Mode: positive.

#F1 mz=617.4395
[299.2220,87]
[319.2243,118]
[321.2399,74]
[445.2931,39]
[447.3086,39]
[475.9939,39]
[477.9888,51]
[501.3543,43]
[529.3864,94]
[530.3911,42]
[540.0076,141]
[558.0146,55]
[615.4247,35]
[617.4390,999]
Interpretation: Tentative composition C35H62NaO7+. This ion alone may not settle the call. It comes off at 10.4 min.

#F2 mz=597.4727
[95.0859,50] C7H11+
[135.1167,56] C10H15+
[155.1427,200] C10H19O+
[279.2311,84] C18H31O2+
[297.2057,83] C17H29O4+
[299.2219,999] C17H31O4+
[300.2245,188]
[325.2368,52] C19H33O4+
[407.3159,88] C25H43O4+
[423.3102,143] C25H43O5+
[491.4103,110] C31H55O4+
[507.4033,196] C31H55O5+ (C4H10O2 lost)
[508.4092,60]
[594.4421,55]
Interpretation: Tentative composition C35H65O7+. It comes off at 10.4 min.

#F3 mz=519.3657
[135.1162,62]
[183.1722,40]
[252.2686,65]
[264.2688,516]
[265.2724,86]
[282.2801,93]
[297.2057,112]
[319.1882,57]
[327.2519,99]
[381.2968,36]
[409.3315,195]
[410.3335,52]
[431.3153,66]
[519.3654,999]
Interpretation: The ion is C29H52NaO6+. It comes off at 10.5 min.

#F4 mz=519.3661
[95.0861,12]
[109.1022,19]
[135.1168,20] C10H15+
[215.1272,163] C11H19O4+
[216.1289,27]
[237.1096,90] C11H18NaO4+
[243.1566,17] C11H24NaO4+
[265.2531,30] C18H33O+
[409.3317,298] C25H45O4+
[410.3367,103]
[411.3392,20]
[431.3134,143]
[432.3157,27]
[519.3651,999] C29H52NaO6+ (precursor)
Interpretation: Tentative composition C29H52NaO6+. It comes off at 10.5 min.

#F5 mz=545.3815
[99.0804,44] C6H11O+
[243.1593,185] C13H23O4+
[244.1618,47]
[263.2386,33]
[265.1398,88] C13H22NaO4+
[407.3145,121] C25H43O4+
[408.3194,37]
[429.2972,51] C25H42NaO4+
[430.3004,22]
[435.3458,168] C27H47O4+
[436.3505,66]
[457.3292,90]
[458.3335,24]
[545.3809,999] C31H54NaO6+ (precursor)
Interpretation: Tentative composition C31H54NaO6+. It comes off at 10.5 min.

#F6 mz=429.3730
[109.1018,56] C8H13+
[149.0964,188] C10H13O+
[163.1114,244] C11H15O+
[164.1111,59]
[165.0908,999] C10H13O2+
[175.1106,48] C12H15O+
[177.0901,183] C11H13O2+
[179.1035,53]
[191.1062,115] C12H15O2+
[205.1233,165]
[219.1394,90]
[233.1511,48]
[261.1829,63]
[429.3732,139] C29H49O2+ (precursor)
Interpretation: The ion is C29H49O2+. Likely class: Prenol lipids. A better scan would help confirm this. It comes off at 10.6 min.
Chance of each structure for C29H48O2 [M+H]+: C=C(C)CCCC(C)CCCC(C)CCCC1(C)CCc2c(C)c(O)c(C)c(C)c2O1, p=0.30; C=C(C)C(CCC(C)CCCC(C)C)CCC1(C)CCc2c(C)c(O)c(C)c(C)c2O1, p=0.03; other, p=0.67

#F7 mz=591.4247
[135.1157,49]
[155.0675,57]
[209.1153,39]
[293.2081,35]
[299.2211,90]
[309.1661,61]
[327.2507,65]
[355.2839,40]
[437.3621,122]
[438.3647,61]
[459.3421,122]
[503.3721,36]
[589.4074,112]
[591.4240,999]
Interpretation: Not annotated. It comes off at 10.6 min.

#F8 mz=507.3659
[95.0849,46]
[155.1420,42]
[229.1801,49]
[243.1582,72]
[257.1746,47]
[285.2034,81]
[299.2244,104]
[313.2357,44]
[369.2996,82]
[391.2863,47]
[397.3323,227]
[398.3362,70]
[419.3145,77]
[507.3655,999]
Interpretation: By mass alone: 95.0849 C7H11+. It comes off at 10.6 min.

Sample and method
Source given for the study: food metagenome
MS platform: maXis
Study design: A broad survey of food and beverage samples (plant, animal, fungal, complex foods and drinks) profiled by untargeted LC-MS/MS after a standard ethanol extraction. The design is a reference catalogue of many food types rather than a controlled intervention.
Food category: beverage_nonalcoholic
Extract: ethanol-water (9:1)
Material: beverage
Setting: liquid
Method: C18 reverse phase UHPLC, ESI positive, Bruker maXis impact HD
Data set: GFOP - Food - Beverage - Data set 1
Repository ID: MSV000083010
